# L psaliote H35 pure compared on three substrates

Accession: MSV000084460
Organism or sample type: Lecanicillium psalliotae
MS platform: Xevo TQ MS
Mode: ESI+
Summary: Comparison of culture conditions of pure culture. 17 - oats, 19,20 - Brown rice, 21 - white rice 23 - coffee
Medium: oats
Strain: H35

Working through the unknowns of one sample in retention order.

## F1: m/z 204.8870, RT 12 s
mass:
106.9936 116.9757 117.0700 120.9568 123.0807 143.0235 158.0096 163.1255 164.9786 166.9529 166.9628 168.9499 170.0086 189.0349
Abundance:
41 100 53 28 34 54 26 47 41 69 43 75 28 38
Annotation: Unknown.

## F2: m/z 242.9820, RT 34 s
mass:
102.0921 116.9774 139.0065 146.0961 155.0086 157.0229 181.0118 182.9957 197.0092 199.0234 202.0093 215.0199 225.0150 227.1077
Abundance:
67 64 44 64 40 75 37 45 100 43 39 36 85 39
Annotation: Not annotated.

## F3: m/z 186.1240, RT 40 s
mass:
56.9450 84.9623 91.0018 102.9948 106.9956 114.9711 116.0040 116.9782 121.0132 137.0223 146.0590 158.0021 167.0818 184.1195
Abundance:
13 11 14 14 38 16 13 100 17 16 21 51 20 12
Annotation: No annotation.

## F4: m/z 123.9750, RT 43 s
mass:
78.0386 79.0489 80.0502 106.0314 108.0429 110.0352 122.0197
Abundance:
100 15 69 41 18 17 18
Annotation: Not annotated.

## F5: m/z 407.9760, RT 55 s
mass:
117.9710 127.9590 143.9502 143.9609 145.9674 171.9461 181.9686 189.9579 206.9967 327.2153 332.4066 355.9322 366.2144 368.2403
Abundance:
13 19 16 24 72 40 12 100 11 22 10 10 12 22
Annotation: Reads as inorganic or metal-containing ion.

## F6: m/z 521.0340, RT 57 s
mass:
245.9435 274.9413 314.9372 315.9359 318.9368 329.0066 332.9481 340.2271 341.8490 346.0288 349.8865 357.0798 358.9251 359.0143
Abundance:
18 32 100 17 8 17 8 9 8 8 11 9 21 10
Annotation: Reads as inorganic or metal-containing ion.

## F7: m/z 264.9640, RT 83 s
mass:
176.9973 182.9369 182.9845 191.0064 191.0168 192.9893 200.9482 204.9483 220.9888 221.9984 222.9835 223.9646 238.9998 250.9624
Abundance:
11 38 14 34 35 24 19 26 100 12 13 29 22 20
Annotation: Reads as inorganic or metal-containing ion. This scan alone may not settle the call.

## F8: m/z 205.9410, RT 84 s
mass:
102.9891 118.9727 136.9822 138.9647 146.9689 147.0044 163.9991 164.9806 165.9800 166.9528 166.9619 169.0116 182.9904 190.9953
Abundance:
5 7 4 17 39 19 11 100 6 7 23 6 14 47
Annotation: Reads as inorganic or metal-containing ion.
